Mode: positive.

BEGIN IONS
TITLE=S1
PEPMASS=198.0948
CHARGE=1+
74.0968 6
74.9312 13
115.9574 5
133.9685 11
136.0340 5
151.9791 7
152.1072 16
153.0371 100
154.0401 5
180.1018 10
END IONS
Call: Best ion formula, uncertain: C10H16NOS+. RT 87 s.
Peak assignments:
153.0371 C8H9OS+ (loss of C2H7N)
152.1072 C9H14NO+ (loss of CH2S)
74.0968 C4H12N+

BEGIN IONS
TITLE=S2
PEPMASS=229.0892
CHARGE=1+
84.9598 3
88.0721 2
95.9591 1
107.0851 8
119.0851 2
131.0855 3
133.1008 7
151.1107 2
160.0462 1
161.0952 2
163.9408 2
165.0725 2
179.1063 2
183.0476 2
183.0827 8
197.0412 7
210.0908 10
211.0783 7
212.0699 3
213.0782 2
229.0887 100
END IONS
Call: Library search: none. Formula: undetermined. Mass differences fit H2O to 211.0783, CH2O2 to 183.0827, C2H6O to 183.0476, CH2O2 + H2O to 165.0725. Low-mass fragments fit 133.1008 C10H13+, 119.0851 C9H11+, 107.0851 C8H11+. RT 88 s.

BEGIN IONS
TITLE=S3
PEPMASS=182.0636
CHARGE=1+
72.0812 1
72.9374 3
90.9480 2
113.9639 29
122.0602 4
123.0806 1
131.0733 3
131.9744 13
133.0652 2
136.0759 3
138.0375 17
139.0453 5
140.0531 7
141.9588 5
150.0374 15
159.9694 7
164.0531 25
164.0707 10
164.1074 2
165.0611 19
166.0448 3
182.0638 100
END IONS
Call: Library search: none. Formula: undetermined. Mass differences fit H2O to 164.0531, CH4O to 150.0374, C2H2O to 140.0531. RT 88 s.

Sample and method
Source given for the study: environmental samples
Instrument: Q Exactive
Preparation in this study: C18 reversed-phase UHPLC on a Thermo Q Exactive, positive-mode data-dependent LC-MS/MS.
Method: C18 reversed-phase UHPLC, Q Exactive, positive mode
Project: EMP 500 Metabolomics
